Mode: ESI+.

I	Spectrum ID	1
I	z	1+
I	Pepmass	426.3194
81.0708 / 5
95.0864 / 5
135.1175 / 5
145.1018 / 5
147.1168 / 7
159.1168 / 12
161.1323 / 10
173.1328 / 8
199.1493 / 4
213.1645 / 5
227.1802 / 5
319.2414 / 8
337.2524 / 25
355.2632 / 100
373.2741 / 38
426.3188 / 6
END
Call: [M+NH4]+ of C24H40O5, probably Muricholic acid, CC(CCC(=O)O)C1CCC2C3C(O)C(O)C4CC(O)CCC4(C)C3CCC12C. Class: Steroids and steroid derivatives. Confidence 0.73. Elutes at 288 s.
Structure candidates for C24H40O5 [M+NH4]+, most likely first: Muricholic acid, CC(CCC(=O)O)C1CCC2C3C(O)C(O)C4CC(O)CCC4(C)C3CCC12C: 0.73; CC(CCC(=O)O)C1CCC2C3C(O)CC4CC(O)CCC4(C)C3C(O)CC12C: 0.05; not listed: 0.22
Peak assignments: 426.3188 precursor; 373.2741 C24H37O3+ loss of 2 H2O + NH3; 355.2632 C24H35O2+ loss of H9NO3; 337.2524 C24H33O+ loss of H11NO4; 227.1802 C17H23+; 213.1645 C16H21+; 199.1493 C15H19+; 173.1328 C13H17+; 161.1323 C12H17+; 159.1168 C12H15+; 147.1168 C11H15+; 145.1018 C11H13+; 135.1175 C10H15+; 95.0864 C7H11+; 81.0708 C6H9+

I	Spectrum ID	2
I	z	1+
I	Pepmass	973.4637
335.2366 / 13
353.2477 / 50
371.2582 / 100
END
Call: C48H77O16S2+; most likely C24H38O8S as [2M+H]+. No structure assigned. Class: Steroids and steroid derivatives. Another ion of the same compound would help confirm this. Confidence 0.80. Elutes at 311 s.
Peak assignments: 371.2582 C24H35O3+; 353.2477 C24H33O2+; 335.2366 C24H31O+

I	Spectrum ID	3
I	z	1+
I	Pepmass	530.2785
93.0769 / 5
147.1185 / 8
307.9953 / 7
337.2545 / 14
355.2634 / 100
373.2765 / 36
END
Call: Tentative composition C26H44NO8S+. Confidence 0.69. Elutes at 315 s.
Peak assignments: 373.2765 C21H41O3S+; 355.2634 C24H35O2+

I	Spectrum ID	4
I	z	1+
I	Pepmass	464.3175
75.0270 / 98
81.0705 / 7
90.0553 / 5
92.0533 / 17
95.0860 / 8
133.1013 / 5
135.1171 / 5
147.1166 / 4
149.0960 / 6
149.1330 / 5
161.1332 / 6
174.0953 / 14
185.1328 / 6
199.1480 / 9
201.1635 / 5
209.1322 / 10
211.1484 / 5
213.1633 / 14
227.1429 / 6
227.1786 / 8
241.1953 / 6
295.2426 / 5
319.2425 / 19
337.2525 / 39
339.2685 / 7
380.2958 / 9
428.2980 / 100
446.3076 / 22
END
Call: Tentatively CSCCNC(=O)CCC(C)C1CCC2C3C(O)CC4CC(O)CCC4(C)C3CC(O)C12C (C27H47NO4S, [M+H-H2O]+). Confidence 0.56. Elutes at 327 s.
Structure candidates for C27H47NO4S [M+H-H2O]+, most likely first: CSCCNC(=O)CCC(C)C1CCC2C3C(O)CC4CC(O)CCC4(C)C3CC(O)C12C: 0.56; CSCCNC(=O)CCC(C)C1CCC2C3C(O)C(O)C4CC(O)CCC4(C)C3CCC12C: 0.09; not listed: 0.35
Peak assignments: 428.2980 C27H42NOS+ loss of 2 H2O; 380.2958 C26H38NO+ loss of CH8O2S; 339.2685 C24H35O+; 337.2525 C24H33O+; 319.2425 C24H31+; 295.2426 C22H31+; 241.1953 C18H25+; 227.1429 C16H19O+; 213.1633 C16H21+; 211.1484 C16H19+; 209.1322 C16H17+; 201.1635 C15H21+; 199.1480 C15H19+; 185.1328 C14H17+; 174.0953 C8H16NOS+; 161.1332 C12H17+; 149.1330 C11H17+; 149.0960 C10H13O+; 147.1166 C11H15+; 135.1171 C10H15+; 133.1013 C10H13+; 95.0860 C7H11+; 92.0533 C3H10NS+; 90.0553 C3H8NO2+; 81.0705 C6H9+; 75.0270 C3H7S+

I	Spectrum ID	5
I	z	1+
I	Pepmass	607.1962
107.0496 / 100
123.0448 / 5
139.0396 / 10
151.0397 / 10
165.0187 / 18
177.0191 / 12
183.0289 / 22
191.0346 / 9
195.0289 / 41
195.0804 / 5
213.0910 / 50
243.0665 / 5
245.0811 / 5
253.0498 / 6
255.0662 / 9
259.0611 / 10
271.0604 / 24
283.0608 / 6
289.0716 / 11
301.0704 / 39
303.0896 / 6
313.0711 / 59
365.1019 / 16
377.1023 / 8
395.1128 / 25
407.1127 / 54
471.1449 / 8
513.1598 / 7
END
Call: C36H31O9+; most likely C36H30O9 as [M+H]+. No structure assigned. Confidence 0.81. Elutes at 339 s.
Peak assignments: 471.1449 C28H23O7+; 407.1127 C23H19O7+; 395.1128 C22H19O7+; 377.1023 C22H17O6+; 365.1019 C21H17O6+; 313.0711 C17H13O6+; 301.0704 C16H13O6+; 289.0716 C15H13O6+; 283.0608 C16H11O5+; 271.0604 C15H11O5+; 259.0611 C14H11O5+; 255.0662 C15H11O4+; 253.0498 C15H9O4+; 245.0811 C14H13O4+; 243.0665 C14H11O4+; 213.0910 C14H13O2+; 195.0804 C14H11O+; 195.0289 C9H7O5+; 191.0346 C10H7O4+; 183.0289 C8H7O5+; 177.0191 C9H5O4+; 165.0187 C8H5O4+; 151.0397 C8H7O3+; 139.0396 C7H7O3+; 123.0448 C7H7O2+; 107.0496 C7H7O+

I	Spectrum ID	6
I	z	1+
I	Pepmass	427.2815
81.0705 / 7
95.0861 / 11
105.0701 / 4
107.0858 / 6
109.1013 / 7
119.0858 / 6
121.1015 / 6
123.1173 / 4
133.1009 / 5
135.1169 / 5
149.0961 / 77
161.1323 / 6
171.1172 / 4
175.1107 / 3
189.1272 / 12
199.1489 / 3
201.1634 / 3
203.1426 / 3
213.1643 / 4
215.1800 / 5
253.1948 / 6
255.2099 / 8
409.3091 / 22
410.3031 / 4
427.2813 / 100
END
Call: C25H40NaO4+; most likely C25H40O4 as [M+Na]+. No structure assigned. Confidence 0.71. Elutes at 375 s.
Peak assignments: 427.2813 precursor; 253.1948 C19H25+; 215.1800 C16H23+; 213.1643 C16H21+; 203.1426 C14H19O+; 201.1634 C15H21+; 199.1489 C15H19+; 189.1272 C13H17O+; 171.1172 C13H15+; 161.1323 C12H17+; 149.0961 C10H13O+; 135.1169 C10H15+; 133.1009 C10H13+; 123.1173 C9H15+; 121.1015 C9H13+; 119.0858 C9H11+; 109.1013 C8H13+; 107.0858 C8H11+; 105.0701 C8H9+; 95.0861 C7H11+; 81.0705 C6H9+

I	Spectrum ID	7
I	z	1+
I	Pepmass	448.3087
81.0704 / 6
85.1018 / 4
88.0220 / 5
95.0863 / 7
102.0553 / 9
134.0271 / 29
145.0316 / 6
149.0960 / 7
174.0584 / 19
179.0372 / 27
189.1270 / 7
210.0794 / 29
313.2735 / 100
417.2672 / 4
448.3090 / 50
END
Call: C23H46NO5S+; most likely C23H45NO5S as [M+H]+. No structure assigned. Class: Carboxylic acids and derivatives. Confidence 0.88. Elutes at 375 s.
Peak assignments: 448.3090 precursor; 417.2672 C22H41O5S+ loss of CH5N; 313.2735 C19H37O3+; 210.0794 C7H16NO4S+; 189.1270 C13H17O+; 179.0372 C6H11O4S+; 174.0584 C7H12NO2S+; 149.0960 C10H13O+; 145.0316 C6H9O2S+; 134.0271 C4H8NO2S+; 102.0553 C4H8NO2+; 95.0863 C7H11+; 88.0220 C3H6NS+; 85.1018 C6H13+; 81.0704 C6H9+

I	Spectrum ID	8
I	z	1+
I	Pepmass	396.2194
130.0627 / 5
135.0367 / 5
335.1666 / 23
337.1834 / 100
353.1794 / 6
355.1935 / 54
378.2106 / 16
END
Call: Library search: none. Formula candidates: C21H34NO4S+ 0.56. The first would be C21H33NO4S as [M+H]+. Assuming C21H34NO4S+: main product ions: 378.2106 C21H32NO3S+, 355.1935 C19H31O4S+, 353.1794 C19H29O4S+, 337.1834 C19H29O3S+. Neutral losses: H2O to 378.2106. Elutes at 401 s.

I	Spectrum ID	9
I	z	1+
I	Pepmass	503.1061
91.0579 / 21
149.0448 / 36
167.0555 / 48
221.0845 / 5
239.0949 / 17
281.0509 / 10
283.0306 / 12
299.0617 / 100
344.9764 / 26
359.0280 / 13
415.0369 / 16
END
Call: Likely siloxane background ion. Confidence 0.95. Elutes at 570 s.

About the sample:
Organism or sample type: Mus musculus
Instrument: Q Exactive
Sample: material: feces; health: healthy; diet phase: returned to normal diet; method: C18 reverse phase, ESI positive, Q Exactive, microflow; time: day 33; treatment: normal diet (control); extract: methanol-water (4:1)
Title: 09182020 Mouse diet study microflow
Tags: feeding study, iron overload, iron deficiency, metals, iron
